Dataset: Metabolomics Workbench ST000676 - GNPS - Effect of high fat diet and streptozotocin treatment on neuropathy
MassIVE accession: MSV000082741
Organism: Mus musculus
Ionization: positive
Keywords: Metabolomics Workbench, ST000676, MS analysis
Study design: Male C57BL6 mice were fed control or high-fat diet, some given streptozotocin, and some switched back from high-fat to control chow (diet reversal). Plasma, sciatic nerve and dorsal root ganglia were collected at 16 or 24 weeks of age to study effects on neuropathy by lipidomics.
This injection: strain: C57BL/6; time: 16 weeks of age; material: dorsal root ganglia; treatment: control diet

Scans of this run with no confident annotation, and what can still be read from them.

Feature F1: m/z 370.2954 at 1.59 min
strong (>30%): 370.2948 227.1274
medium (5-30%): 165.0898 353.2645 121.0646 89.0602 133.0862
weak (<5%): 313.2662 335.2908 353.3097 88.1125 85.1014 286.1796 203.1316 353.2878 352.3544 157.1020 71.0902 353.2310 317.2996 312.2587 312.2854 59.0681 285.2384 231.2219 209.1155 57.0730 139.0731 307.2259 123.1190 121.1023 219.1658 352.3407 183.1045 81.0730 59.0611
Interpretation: Tentatively CCCCCCC(C)(C)c1ccc(OCCOCCOCCO)cc1 or a related isomer (C21H36O4, [M+NH4]+).
Assigned peaks: 370.2948 C21H40NO4+ precursor | 227.1274 C12H19O4+ | 165.0898 C10H13O2+ | 121.0646 C8H9O+ | 85.1014 C6H13+
Structure candidates for C21H36O4 [M+NH4]+, most likely first: CCCCCCC(C)(C)c1ccc(OCCOCCOCCO)cc1: 0.43 | 2-[2-[2-(4-nonylphenoxy)ethoxy]ethoxy]ethanol, CCCCCCCCCc1ccc(OCCOCCOCCO)cc1: 0.03 | not listed: 0.54

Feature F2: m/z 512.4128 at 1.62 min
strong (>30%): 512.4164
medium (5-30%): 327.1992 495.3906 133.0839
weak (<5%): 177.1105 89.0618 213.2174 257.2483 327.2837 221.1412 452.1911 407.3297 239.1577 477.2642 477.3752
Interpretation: Best ion formula, uncertain: C26H58NO8+. A better scan would help confirm this.
Assigned peaks: 512.4164 C26H58NO8+ precursor | 495.3906 C26H55O8+ | 327.1992 C14H31O8+ | 257.2483 C16H33O2+
Structure candidates for C26H54O8 [M+NH4]+, most likely first: Dodecylheptaglycol, CCCCCCCCCCCCOCCOCCOCCOCCOCCOCCOCCO: 0.41 | not listed: 0.59

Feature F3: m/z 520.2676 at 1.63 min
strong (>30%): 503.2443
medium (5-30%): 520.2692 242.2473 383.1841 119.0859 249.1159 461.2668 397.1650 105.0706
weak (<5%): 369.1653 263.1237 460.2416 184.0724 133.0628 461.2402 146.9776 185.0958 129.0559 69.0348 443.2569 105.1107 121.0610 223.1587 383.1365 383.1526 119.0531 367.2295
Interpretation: Best ion formula, uncertain: C31H38NO6+.
Assigned peaks: 520.2692 C31H38NO6+ precursor | 503.2443 C31H35O6+ | 461.2668 C30H37O4+ | 397.1650 C23H25O6+ | 383.1841 C23H27O5+ | 119.0859 C9H11+ | 105.0706 C8H9+

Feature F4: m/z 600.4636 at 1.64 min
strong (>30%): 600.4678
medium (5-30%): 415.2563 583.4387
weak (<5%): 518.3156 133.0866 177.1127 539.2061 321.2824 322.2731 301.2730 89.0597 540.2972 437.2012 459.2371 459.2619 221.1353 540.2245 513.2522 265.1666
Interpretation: The ion is C30H66NO10+.

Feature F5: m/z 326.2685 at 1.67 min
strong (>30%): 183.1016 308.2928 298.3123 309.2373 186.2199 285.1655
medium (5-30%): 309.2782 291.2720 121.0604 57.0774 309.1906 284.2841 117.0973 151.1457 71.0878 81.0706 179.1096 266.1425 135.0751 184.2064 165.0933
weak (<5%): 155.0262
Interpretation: Tentatively 2-[2-(4-nonylphenoxy)ethoxy]ethanol, CCCCCCCCCc1ccc(OCCOCCO)cc1 (C19H32O3, [M+NH4]+).

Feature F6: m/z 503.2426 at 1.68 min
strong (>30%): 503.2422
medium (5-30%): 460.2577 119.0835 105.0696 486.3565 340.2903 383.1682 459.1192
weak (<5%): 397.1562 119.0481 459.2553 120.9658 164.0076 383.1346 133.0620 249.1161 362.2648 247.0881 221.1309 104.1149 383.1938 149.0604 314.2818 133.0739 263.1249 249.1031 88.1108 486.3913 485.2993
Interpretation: Losses from the precursor: CO2 to 459.2553. Low-mass fragments fit 105.0696 C8H9+.

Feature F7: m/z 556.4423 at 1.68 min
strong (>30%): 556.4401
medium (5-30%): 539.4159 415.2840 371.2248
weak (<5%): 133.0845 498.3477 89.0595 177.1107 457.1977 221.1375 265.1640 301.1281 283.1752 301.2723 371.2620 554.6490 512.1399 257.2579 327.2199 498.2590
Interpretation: Tentatively Octaethylene glycol monododecyl ether, CCCCCCCCCCCCOCCOCCOCCOCCOCCOCCOCCOCCO or a related isomer (C28H58O9, [M+NH4]+).
Assigned peaks: 556.4401 C28H62NO9+ precursor | 539.4159 C28H59O9+ | 371.2248 C16H35O9+ | 301.2723 C18H37O3+ | 283.1752 C12H27O7+ | 265.1640 C12H25O6+ | 221.1375 C10H21O5+ | 177.1107 C8H17O4+ | 89.0595 C4H9O2+
Structure candidates for C28H58O9 [M+NH4]+, most likely first: Octaethylene glycol monododecyl ether, CCCCCCCCCCCCOCCOCCOCCOCCOCCOCCOCCOCCO: 0.67 | not listed: 0.33

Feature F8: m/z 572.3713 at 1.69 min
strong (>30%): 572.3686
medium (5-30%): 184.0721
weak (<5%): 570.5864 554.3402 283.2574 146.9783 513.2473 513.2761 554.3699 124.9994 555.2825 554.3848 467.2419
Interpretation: Best ion formula, uncertain: C30H55NO7P+. A better scan would help confirm this.
Assigned peaks: 572.3686 C30H55NO7P+ precursor | 184.0721 C5H15NO4P+

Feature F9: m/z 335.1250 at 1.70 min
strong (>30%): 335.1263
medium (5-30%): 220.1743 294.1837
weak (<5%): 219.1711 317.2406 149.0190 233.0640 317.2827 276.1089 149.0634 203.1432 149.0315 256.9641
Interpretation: Best ion formula, uncertain: C19H20NaO4+. Another ion of the same compound would help confirm this.

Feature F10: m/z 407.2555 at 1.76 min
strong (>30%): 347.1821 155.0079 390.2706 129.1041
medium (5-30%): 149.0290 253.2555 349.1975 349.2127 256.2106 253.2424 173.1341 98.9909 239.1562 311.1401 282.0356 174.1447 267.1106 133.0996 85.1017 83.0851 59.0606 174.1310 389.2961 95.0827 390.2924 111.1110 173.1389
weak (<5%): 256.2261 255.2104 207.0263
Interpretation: Low-mass fragments fit 173.1389 C7H17N4O+, 85.1017 C6H13+, 83.0851 C6H11+, 59.0606 C2H7N2+.

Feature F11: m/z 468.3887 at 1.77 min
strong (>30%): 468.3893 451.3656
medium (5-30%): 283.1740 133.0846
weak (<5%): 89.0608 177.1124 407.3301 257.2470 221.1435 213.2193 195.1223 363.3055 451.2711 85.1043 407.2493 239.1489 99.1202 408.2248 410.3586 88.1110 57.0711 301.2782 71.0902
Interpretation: The ion is C24H54NO7+. A better scan would help confirm this.

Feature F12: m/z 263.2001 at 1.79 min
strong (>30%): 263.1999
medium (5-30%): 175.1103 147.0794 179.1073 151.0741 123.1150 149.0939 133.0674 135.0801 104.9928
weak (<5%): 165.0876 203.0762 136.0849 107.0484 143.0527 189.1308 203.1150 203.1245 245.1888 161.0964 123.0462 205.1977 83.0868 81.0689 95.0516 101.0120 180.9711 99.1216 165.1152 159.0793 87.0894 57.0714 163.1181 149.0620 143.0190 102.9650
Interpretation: The ion is C17H27O2+. A better scan would help confirm this.

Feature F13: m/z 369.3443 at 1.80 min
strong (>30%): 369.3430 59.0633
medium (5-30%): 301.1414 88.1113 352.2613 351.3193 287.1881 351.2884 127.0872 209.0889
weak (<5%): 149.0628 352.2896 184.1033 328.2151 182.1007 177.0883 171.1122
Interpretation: Low-mass fragments fit 127.0872 C6H11N2O+, 88.1113 C5H14N+.

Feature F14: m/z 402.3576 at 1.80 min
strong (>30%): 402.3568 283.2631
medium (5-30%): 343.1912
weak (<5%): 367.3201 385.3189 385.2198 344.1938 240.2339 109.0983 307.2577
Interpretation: Best ion formula, uncertain: C23H48NO4+.
Assigned peaks: 402.3568 C23H48NO4+ precursor | 283.2631 C18H35O2+

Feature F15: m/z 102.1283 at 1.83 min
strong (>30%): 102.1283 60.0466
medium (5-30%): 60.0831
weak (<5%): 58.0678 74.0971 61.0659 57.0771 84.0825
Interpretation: Best ion formula, uncertain: C6H16N+.

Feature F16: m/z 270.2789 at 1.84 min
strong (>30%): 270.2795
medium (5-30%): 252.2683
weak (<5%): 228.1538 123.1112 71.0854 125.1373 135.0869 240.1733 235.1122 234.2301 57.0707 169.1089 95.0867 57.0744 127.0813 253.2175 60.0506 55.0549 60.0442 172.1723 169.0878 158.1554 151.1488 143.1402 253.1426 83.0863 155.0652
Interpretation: Ion C17H36NO+, likely [M+H]+ of C17H35NO; structure open.
